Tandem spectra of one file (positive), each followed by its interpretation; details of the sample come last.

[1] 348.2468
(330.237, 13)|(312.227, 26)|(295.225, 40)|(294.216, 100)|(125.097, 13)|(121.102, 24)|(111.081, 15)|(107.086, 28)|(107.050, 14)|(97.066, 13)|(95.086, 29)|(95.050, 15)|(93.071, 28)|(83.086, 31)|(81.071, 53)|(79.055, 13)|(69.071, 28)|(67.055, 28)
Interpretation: Mass differences fit H2O to 330.237, 2 H2O to 312.227, 3 H2O to 294.216. Low-mass fragments fit 125.097 C8H13O+, 121.102 C9H13+, 111.081 C7H11O+, 107.086 C8H11+, 107.050 C7H7O+, 97.066 C6H9O+, 95.086 C7H11+, 95.050 C6H7O+, 93.071 C7H9+, 83.086 C6H11+, 81.071 C6H9+, 79.055 C6H7+, 69.071 C5H9+, 67.055 C5H7+. Eluted at 804 s.

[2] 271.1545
(271.155, 76) = C14H23O5+ (precursor)|(254.175, 26)|(226.181, 47)|(201.149, 31) = C11H21O3+ (loss of C3H2O2)|(151.113, 53) = C10H15O+|(137.133, 29) = C10H17+|(133.102, 96) = C10H13+|(121.102, 26) = C9H13+|(109.102, 83) = C8H13+|(107.086, 58) = C8H11+|(105.071, 42) = C8H9+|(95.086, 64) = C7H11+|(93.070, 36) = C7H9+|(91.055, 43) = C7H7+|(90.056, 100)|(81.071, 88) = C6H9+|(69.071, 32) = C5H9+|(67.055, 62) = C5H7+
Interpretation: Composition C14H23O5+; not identified further. Estimated probability 0.99. Eluted at 792 s.

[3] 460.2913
(460.289, 15) = C23H42NO8+ (precursor)|(442.285, 26)|(425.275, 22)|(424.271, 73) = C23H38NO6+ (loss of 2 H2O)|(406.259, 23)|(277.216, 18)|(148.061, 100) = C5H10NO4+|(135.117, 15) = C10H15+|(130.050, 81) = C5H8NO3+|(107.086, 14) = C8H11+|(102.056, 61) = C4H8NO2+|(95.086, 14) = C7H11+|(93.070, 19) = C7H9+|(84.045, 89) = C4H6NO+|(81.071, 25) = C6H9+|(79.055, 18) = C6H7+|(69.071, 13) = C5H9+|(67.055, 17) = C5H7+
Interpretation: Ion C23H42NO8+, likely [M+H]+ of C23H41NO8; structure open. Likely class: Carboxylic acids and derivatives. Estimated probability 0.90. Eluted at 793 s.

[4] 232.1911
(232.191, 15) = C12H26NO3+ (precursor)|(215.083, 13)|(214.181, 4)|(187.088, 4)|(174.128, 4)|(173.072, 3)|(172.142, 5)|(171.138, 25) = C10H19O2+ (loss of C2H7NO)|(127.112, 3)|(126.056, 3)|(109.102, 2)|(107.091, 4)|(106.087, 100) = C4H12NO2+ (piece *N(CCO)CCO)|(89.080, 3)|(88.076, 65) = C4H10NO+|(81.034, 2)|(70.066, 14) = C4H8N+|(57.071, 13) = C4H9+ (piece *CCCC)
Interpretation: Likely N,N-bis(2-hydroxyethyl)octanamide, CCCCCCCC(=O)N(CCO)CCO (C12H25NO3, [M+H]+). Likely class: Fatty Acyls. Estimated probability 0.76. Eluted at 810 s.
Structure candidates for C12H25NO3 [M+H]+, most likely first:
- N,N-bis(2-hydroxyethyl)octanamide, CCCCCCCC(=O)N(CCO)CCO (0.76)
- something else (0.24)

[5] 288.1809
(271.172, 100)|(270.170, 83)|(242.176, 91) = C13H24NO3+ (loss of CH2O2)|(159.081, 81) = C11H11O+|(133.101, 65) = C10H13+|(121.065, 55) = C8H9O+|(119.086, 59) = C9H11+|(109.102, 56) = C8H13+|(107.086, 63) = C8H11+|(97.065, 52) = C6H9O+|(95.086, 98) = C7H11+|(93.071, 73) = C7H9+|(91.055, 55) = C7H7+|(90.056, 73) = C3H8NO2+|(81.071, 94) = C6H9+|(69.071, 81) = C5H9+|(67.055, 65) = C5H7+|(55.055, 55) = C4H7+
Interpretation: Composition C14H26NO5+; not identified further. Estimated probability 1.00. Eluted at 790 s.

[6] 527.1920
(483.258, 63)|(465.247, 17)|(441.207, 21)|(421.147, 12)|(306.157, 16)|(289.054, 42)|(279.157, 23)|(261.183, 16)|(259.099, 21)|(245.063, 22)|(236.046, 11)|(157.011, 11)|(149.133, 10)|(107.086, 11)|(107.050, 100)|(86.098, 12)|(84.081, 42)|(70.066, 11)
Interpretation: Low-mass fragments fit 107.050 C7H7O+, 84.081 C5H10N+, 70.066 C4H8N+. Eluted at 809 s.

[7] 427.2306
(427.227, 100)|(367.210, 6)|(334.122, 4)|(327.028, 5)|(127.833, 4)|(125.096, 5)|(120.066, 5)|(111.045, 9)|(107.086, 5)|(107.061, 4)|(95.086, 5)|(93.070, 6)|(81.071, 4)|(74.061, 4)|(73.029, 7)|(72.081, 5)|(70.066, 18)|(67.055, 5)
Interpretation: Mass differences fit C2H4O2 to 367.210. Low-mass fragments fit 120.066 C4H10NO3+, 111.045 C6H7O2+, 107.061 C6H7N2+, 95.086 C7H11+, 93.070 C7H9+, 81.071 C6H9+, 74.061 C3H8NO+, 73.029 C3H5O2+, 72.081 C4H10N+, 70.066 C4H8N+, 67.055 C5H7+. Eluted at 809 s.

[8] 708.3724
(708.377, 61) = C36H50N7O8+ (precursor)|(690.356, 5)|(543.292, 16)|(526.264, 19) = C22H36N7O8+|(283.142, 5) = C12H19N4O4+|(266.113, 17) = C10H14N6O3+•|(245.129, 8)|(217.134, 38) = C13H17N2O+|(168.077, 16) = C7H10N3O2+|(155.082, 14) = C7H11N2O2+|(140.082, 8) = C6H10N3O+|(137.060, 8) = C8H9O2+|(127.087, 8) = C6H11N2O+|(120.082, 14) = C8H10N+|(86.097, 19) = C5H12N+|(84.045, 5) = C4H6NO+|(73.029, 6) = C3H5O2+|(70.066, 100) = C4H8N+
Interpretation: Best ion formula, uncertain: C36H50N7O8+. Estimated probability 0.51. Eluted at 802 s.

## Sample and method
Organism: Cyrtopodium glutiniferum
Acquired on: Q Exactive Plus
Preparation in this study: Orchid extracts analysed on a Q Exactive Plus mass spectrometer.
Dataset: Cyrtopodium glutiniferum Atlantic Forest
